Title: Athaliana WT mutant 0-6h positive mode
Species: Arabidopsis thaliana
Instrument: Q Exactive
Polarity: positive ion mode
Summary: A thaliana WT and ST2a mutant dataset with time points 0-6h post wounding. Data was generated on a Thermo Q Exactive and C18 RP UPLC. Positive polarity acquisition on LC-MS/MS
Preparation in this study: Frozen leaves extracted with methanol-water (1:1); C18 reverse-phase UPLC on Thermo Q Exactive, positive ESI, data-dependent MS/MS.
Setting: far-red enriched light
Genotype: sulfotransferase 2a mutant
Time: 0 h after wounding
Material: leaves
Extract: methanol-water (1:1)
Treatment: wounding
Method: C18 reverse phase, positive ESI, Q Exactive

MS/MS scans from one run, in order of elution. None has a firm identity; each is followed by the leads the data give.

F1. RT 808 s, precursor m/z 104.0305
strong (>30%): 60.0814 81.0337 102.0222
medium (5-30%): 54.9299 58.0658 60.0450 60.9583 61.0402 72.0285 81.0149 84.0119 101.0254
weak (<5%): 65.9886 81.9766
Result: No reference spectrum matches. No confident formula.

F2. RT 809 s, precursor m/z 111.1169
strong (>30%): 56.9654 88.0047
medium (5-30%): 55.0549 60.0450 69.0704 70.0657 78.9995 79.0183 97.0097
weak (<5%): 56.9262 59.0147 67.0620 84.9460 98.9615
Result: Tentative composition C8H15+. The call may need more than this one scan. Some main peaks are unassigned, so the spectrum may be mixed.

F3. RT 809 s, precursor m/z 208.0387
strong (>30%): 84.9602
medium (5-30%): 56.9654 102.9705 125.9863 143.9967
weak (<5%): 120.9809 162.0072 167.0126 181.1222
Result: Likely inorganic or metal-containing ion. Estimated probability 0.80.
